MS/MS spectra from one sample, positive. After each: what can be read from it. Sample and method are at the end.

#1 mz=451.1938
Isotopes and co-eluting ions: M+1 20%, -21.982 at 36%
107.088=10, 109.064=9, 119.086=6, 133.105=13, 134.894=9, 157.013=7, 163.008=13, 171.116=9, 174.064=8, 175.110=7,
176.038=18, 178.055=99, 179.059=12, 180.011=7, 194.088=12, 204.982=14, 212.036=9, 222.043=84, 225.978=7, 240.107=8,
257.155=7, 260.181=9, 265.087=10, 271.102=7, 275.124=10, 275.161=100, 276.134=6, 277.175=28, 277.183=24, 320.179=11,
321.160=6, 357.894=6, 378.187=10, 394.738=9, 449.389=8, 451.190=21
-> Ion formula C21H32NaO9+; adduct and structure open. This scan alone may not settle the call. Retention time: 167 s. CE 15.

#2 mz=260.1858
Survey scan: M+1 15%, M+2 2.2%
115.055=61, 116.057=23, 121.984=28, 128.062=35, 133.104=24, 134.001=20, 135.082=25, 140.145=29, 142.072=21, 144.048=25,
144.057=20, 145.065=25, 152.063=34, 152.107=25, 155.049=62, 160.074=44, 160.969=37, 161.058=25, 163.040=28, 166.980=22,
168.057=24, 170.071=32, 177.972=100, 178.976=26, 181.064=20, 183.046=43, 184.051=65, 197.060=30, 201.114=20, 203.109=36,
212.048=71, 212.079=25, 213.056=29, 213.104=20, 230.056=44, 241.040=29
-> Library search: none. No confident formula. Mass differences fit C3H9N to 201.114. Retention time: 160 s. CE 15.

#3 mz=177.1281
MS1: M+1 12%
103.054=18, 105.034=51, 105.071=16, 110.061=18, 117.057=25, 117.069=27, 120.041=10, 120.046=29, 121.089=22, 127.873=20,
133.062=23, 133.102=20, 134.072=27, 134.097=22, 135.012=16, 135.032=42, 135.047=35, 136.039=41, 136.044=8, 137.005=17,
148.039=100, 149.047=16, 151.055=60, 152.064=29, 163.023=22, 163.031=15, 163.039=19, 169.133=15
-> Best ion formula, uncertain: C12H17O+. Possibly formed in the source. Much of the strong signal is not assigned to this ion. Retention time: 168 s. CE 15.

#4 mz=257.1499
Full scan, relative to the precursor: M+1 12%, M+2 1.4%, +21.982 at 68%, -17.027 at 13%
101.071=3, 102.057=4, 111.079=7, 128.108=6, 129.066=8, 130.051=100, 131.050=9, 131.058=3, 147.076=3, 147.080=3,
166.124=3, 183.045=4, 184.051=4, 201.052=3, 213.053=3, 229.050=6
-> C12H21N2O4+; most likely C12H20N2O4 as [M+H]+. No structure assigned. Likely class: Carboxylic acids and derivatives. Estimated probability 0.90. Retention time: 175 s. CE 15.
Peak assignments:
  131.050: C9H7O+ (loss of C3H14N2O3)
  130.051: C5H8NO3+ (loss of C7H13NO)
  129.066: C5H9N2O2+ (loss of C7H12O2)
  128.108: C7H14NO+ (loss of C5H7NO3)
  111.079: C7H11O+ (loss of C5H10N2O3)
Ranked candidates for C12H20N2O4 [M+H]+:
  C=CCCCCC(=O)NC(CCC(N)=O)C(=O)O (in silico) (8%)
  N(2)-[(2E)-3-methylhex-2-enoyl]-glutamine, CCCC(C)=CC(=O)NC(CCC(N)=O)C(=O)O (3%)
  other (89%)

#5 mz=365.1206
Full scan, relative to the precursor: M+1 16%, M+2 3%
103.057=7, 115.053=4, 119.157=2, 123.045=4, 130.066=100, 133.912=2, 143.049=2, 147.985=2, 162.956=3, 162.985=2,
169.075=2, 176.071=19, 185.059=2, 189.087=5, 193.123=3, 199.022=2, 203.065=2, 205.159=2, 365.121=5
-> Best ion formula, uncertain: C16H22NaO8+. The call may need more than this one scan. Much of the strong signal is not assigned to this ion. Retention time: 162 s. CE 15.

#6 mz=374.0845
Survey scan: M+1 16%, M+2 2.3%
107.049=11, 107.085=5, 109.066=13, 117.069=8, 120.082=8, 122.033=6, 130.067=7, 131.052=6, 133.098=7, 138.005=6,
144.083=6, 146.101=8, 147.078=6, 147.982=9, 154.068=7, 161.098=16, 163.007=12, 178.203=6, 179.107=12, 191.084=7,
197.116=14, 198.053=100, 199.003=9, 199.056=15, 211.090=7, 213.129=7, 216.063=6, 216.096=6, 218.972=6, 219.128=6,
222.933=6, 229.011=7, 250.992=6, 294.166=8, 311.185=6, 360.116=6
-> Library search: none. No confident formula. Mass differences fit C6H8O6 to 198.053. By mass alone: 120.082 C8H10N+, 109.066 C7H9O+, 107.085 C8H11+. Retention time: 165 s. CE 15.

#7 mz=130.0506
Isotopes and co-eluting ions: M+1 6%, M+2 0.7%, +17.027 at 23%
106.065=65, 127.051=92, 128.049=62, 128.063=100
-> Best ion formula, uncertain: C5H8NO3+. Retention time: 160 s. CE 15.

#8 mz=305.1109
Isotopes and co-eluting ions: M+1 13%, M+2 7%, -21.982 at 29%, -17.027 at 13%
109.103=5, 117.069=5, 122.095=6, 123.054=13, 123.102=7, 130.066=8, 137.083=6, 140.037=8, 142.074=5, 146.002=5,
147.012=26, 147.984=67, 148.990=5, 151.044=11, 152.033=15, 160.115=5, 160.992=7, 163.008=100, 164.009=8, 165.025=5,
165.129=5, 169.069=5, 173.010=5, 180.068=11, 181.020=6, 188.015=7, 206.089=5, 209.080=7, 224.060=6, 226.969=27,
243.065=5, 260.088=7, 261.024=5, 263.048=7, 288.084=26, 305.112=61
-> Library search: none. No confident formula. Mass differences fit NH3 to 288.084. By mass alone: 130.066 C9H8N+. Retention time: 175 s. CE 15.

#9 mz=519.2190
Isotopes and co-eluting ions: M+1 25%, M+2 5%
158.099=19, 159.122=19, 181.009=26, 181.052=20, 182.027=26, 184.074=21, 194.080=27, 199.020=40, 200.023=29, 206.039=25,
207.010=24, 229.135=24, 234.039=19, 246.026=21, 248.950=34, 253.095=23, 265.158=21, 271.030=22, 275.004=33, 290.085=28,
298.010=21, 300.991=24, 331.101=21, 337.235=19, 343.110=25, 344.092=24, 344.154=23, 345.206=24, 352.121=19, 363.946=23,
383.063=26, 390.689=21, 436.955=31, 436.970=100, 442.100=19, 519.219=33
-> Best ion formula, uncertain: C25H36NaO10+. This scan alone may not settle the call. Much of the strong signal is not assigned to this ion. Retention time: 172 s. CE 15.

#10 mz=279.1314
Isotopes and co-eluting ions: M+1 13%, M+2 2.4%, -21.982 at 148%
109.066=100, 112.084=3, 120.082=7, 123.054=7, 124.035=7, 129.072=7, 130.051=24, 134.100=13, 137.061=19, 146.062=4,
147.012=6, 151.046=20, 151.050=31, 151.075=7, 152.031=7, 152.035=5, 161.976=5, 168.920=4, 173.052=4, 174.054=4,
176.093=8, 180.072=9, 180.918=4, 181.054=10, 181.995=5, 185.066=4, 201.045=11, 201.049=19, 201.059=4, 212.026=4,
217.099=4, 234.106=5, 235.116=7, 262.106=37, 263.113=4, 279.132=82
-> C12H20N2NaO4+; most likely C12H20N2O4 as [M+Na]+. No structure assigned. Likely class: Carboxylic acids and derivatives. This scan alone may not settle the call. Estimated probability 0.90. Retention time: 176 s. CE 15.
Peak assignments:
  279.132: C12H20N2NaO4+ (precursor)
  262.106: C12H17NNaO4+ (loss of NH3)
  176.093: C7H14NO4+ (loss of C5H6NNa)
  152.035: C7H6NO3+ (loss of C5H14NNaO)
  152.031: C5H7NNaO3+ (loss of C7H13NO)
  151.075: C9H11O2+ (loss of C3H9N2NaO2)
  151.050: C7H7N2O2+ (loss of C5H13NaO2)
  137.061: C8H9O2+ (loss of C4H11N2NaO2)
  130.051: C5H8NO3+ (loss of C7H12NNaO)
  120.082: C8H10N+ (loss of C4H10NNaO4)
  109.066: C7H9O+ (loss of C5H11N2NaO3)
Ranked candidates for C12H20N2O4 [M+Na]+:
  C=CCCCCC(=O)NC(CCC(N)=O)C(=O)O (in silico) (12%)
  N(2)-[(2E)-3-methylhex-2-enoyl]-glutamine, CCCC(C)=CC(=O)NC(CCC(N)=O)C(=O)O (4%)
  other (84%)

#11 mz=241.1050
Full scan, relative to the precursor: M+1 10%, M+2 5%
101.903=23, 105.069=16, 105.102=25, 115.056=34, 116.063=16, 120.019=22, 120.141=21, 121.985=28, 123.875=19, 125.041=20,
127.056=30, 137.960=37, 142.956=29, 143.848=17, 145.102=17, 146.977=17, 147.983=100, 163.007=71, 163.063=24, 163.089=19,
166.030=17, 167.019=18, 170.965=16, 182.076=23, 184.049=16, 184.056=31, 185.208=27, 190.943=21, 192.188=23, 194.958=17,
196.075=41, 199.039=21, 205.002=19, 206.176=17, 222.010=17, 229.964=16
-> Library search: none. No confident formula. By mass alone: 115.056 C9H7+, 105.102 C4H13N2O+. Retention time: 162 s. CE 15.

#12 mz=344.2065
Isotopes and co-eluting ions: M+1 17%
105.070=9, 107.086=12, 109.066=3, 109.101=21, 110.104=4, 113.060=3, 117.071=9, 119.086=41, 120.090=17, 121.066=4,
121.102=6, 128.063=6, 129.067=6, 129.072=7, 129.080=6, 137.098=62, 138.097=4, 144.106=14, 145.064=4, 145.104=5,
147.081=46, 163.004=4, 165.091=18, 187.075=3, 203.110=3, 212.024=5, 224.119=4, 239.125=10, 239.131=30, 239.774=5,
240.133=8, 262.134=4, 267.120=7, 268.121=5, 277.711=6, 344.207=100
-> Ion formula C17H30NO6+; adduct and structure open. Likely class: Fatty Acyls. This scan alone may not settle the call. Estimated probability 0.96. Retention time: 171 s. CE 15.
Peak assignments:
  344.207: C17H30NO6+ (precursor)
  187.075: C12H11O2+ (loss of C5H19NO4)
  165.091: C10H13O2+ (loss of C7H17NO4)
  147.081: C10H11O+ (loss of C7H19NO5)
  145.064: C10H9O+ (loss of C7H21NO5)
  121.102: C9H13+
  121.066: C8H9O+
  119.086: C9H11+
  117.071: C9H9+
  113.060: C6H9O2+
  109.101: C8H13+
  109.066: C7H9O+
  107.086: C8H11+
  105.070: C8H9+

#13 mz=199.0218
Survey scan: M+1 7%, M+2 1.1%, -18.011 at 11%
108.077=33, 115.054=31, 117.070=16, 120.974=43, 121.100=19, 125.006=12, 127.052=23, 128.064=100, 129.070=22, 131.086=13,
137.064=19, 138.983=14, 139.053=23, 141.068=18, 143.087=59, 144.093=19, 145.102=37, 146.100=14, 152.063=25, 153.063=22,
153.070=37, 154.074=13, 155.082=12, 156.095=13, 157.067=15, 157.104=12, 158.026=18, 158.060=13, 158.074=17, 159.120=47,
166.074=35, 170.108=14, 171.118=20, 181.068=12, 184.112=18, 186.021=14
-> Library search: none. No confident formula. Mass differences fit C6H6 to 120.974. Retention time: 165 s. CE 15.

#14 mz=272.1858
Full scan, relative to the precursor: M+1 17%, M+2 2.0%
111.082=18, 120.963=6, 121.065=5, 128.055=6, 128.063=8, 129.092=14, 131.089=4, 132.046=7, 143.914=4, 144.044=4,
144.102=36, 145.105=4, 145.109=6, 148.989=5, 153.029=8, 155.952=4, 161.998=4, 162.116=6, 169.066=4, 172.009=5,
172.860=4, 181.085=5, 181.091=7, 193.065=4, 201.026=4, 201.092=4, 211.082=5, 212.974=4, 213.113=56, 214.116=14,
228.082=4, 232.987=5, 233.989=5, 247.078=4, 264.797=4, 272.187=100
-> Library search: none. Ranked ion formulas (unconfirmed): C14H26NO4+ (47% of fragment height). Under C14H26NO4+: fragment formulas: 213.113 C11H17O4+, 144.102 C7H14NO2+, 129.092 C7H13O2+, 121.065 C8H9O+, 111.082 C7H11O+. Mass differences fit C3H9N to 213.113. Retention time: 171 s. CE 15.

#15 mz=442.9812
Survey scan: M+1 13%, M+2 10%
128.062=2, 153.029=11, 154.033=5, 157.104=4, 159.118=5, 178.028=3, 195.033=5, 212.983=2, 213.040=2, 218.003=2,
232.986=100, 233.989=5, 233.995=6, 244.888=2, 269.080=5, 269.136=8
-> Reads as inorganic or metal-containing ion. This scan alone may not settle the call. Estimated probability 0.78. Retention time: 168 s. CE 15.

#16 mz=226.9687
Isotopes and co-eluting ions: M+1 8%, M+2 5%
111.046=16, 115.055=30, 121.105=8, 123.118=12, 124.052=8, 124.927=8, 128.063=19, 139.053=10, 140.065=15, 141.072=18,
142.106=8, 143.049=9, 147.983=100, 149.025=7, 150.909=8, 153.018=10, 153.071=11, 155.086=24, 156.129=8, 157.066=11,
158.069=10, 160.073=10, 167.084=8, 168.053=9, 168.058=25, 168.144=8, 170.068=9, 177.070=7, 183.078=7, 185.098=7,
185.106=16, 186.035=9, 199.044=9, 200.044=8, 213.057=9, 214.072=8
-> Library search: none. No confident formula. Retention time: 169 s. CE 15.

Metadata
Acquired on: Waters SYNAPT G2-S
